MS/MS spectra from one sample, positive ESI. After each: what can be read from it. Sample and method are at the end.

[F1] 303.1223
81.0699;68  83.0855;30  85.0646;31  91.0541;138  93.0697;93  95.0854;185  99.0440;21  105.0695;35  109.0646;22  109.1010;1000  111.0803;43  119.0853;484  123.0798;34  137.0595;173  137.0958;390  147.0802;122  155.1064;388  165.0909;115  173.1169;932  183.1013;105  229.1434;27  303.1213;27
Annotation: Composition C17H19O5+; not identified further. This scan alone may not settle the call. Confidence 0.98. tR 211 s.
Peaks: 81.0699 C6H9+ | 91.0541 C7H7+ | 93.0697 C7H9+ | 95.0854 C7H11+ | 109.1010 C8H13+ | 111.0803 C7H11O+ | 119.0853 C9H11+ | 137.0595 C8H9O2+ | 137.0958 C9H13O+ | 147.0802 C10H11O+ | 155.1064 C9H15O2+ | 165.0909 C10H13O2+ | 183.1013 C10H15O3+ | 303.1213 C17H19O5+ precursor

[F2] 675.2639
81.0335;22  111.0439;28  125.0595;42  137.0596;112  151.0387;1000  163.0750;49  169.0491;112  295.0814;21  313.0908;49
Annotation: Tentatively COc1cc(CC(CO)C(CO)Cc2ccc(OC3OC(COC(=O)c4ccc(O)c(OC)c4)C(O)C(O)C3O)c(OC)c2)ccc1O or a related isomer (C34H42O14, [M+H]+). Class: Lignan glycosides. Confidence 0.52. tR 212 s.
Peaks: 125.0595 C7H9O2+ | 137.0596 C8H9O2+ | 151.0387 C8H7O3+ | 163.0750 C10H11O2+ | 169.0491 C8H9O4+ | 313.0908 C14H17O8+
Candidates for C34H42O14 [M+H]+, with the chance of each: COc1cc(CC(CO)C(CO)Cc2ccc(OC3OC(COC(=O)c4ccc(O)c(OC)c4)C(O)C(O)C3O)c(OC)c2)ccc1O 0.41 | something else 0.59

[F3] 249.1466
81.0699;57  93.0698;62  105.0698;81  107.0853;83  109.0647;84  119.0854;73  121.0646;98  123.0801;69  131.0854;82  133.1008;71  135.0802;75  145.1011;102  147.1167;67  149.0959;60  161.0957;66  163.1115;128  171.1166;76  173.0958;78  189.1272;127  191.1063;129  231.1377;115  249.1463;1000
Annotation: Best ion formula, uncertain: C13H22NaO3+. This ion alone may not settle the call. Confidence 0.72. tR 214 s.
Peaks: 81.0699 C6H9+ | 93.0698 C7H9+ | 105.0698 C8H9+ | 107.0853 C8H11+ | 109.0647 C7H9O+ | 119.0854 C9H11+ | 121.0646 C8H9O+ | 131.0854 C10H11+ | 133.1008 C10H13+ | 145.1011 C11H13+ | 147.1167 C11H15+ | 149.0959 C10H13O+ | 161.0957 C11H13O+ (C2H9NaO2 lost) | 163.1115 C11H15O+ (C2H7NaO2 lost) | 171.1166 C13H15+ (H7NaO3 lost) | 189.1272 C13H17O+ (H5NaO2 lost) | 249.1463 C13H22NaO3+ precursor

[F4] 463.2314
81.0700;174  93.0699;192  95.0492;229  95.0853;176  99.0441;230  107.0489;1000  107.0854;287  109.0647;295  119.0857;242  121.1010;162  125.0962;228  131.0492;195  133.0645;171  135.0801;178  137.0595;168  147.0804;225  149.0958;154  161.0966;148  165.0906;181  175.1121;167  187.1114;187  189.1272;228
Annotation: Best ion formula, uncertain: C25H35O8+. Confidence 0.67. tR 216 s.
Peaks: 81.0700 C6H9+ | 93.0699 C7H9+ | 95.0492 C6H7O+ | 95.0853 C7H11+ | 99.0441 C5H7O2+ | 107.0489 C7H7O+ | 107.0854 C8H11+ | 109.0647 C7H9O+ | 119.0857 C9H11+ | 131.0492 C9H7O+ | 133.0645 C9H9O+ | 137.0595 C8H9O2+ | 147.0804 C10H11O+ | 149.0958 C10H13O+ | 161.0966 C11H13O+ | 165.0906 C10H13O2+ | 175.1121 C12H15O+ | 187.1114 C13H15O+ | 189.1272 C13H17O+

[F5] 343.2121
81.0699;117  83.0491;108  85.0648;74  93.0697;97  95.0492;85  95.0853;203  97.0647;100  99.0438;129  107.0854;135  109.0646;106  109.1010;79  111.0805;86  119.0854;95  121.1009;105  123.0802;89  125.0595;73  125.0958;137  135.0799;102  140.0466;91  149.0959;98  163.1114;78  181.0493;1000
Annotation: Best ion formula, uncertain: C18H31O6+. Confidence 0.81. tR 217 s.
Peaks: 81.0699 C6H9+ | 83.0491 C5H7O+ | 85.0648 C5H9O+ | 93.0697 C7H9+ | 95.0492 C6H7O+ | 95.0853 C7H11+ | 97.0647 C6H9O+ | 99.0438 C5H7O2+ | 107.0854 C8H11+ | 109.0646 C7H9O+ | 109.1010 C8H13+ | 111.0805 C7H11O+ | 119.0854 C9H11+ | 125.0595 C7H9O2+ | 149.0959 C10H13O+ | 163.1114 C11H15O+ | 181.0493 C9H9O4+

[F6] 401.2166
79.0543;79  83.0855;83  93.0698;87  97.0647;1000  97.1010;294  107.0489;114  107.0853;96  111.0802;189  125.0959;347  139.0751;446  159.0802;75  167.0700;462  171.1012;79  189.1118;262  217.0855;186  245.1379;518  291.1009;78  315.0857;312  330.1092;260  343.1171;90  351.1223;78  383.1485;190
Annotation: Best ion formula, uncertain: C20H33O8+. The call may need more than this one scan. Confidence 0.63. tR 217 s.
Peaks: 79.0543 C6H7+ | 83.0855 C6H11+ | 93.0698 C7H9+ | 97.0647 C6H9O+ | 97.1010 C7H13+ | 107.0489 C7H7O+ | 107.0853 C8H11+ | 111.0802 C7H11O+ | 139.0751 C8H11O2+ | 159.0802 C11H11O+ | 167.0700 C9H11O3+ | 171.1012 C9H15O3+ | 189.1118 C9H17O4+ | 217.0855 C13H13O3+ | 245.1379 C12H21O5+

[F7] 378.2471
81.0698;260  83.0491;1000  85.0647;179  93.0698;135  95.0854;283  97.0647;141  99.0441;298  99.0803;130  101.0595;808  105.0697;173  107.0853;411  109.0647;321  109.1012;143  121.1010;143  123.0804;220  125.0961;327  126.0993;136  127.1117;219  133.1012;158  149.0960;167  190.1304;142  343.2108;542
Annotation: Ion C18H36NO7+, likely [M+NH4]+ of C18H32O7; structure open. Confidence 0.80. tR 217 s.
Peaks: 81.0698 C6H9+ | 83.0491 C5H7O+ | 85.0647 C5H9O+ | 93.0698 C7H9+ | 95.0854 C7H11+ | 97.0647 C6H9O+ | 99.0441 C5H7O2+ | 99.0803 C6H11O+ | 101.0595 C5H9O2+ | 105.0697 C8H9+ | 107.0853 C8H11+ | 109.0647 C7H9O+ | 109.1012 C8H13+ | 127.1117 C8H15O+ | 133.1012 C10H13+ | 149.0960 C10H13O+ | 343.2108 C18H31O6+ (H2O + NH3 lost)

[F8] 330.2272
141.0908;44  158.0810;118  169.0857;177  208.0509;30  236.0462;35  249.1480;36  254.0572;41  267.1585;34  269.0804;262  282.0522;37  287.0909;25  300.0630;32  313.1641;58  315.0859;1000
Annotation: Composition C17H32NO5+; not identified further. This scan alone may not settle the call. Some main peaks are unassigned, so the spectrum may be mixed. tR 218 s.

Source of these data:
Source given for the study: Homo sapiens
Acquired on: Q Exactive
Setting: house
Material: surface swab
Extract: ethanol
Study: Homechem LCMS data
MassIVE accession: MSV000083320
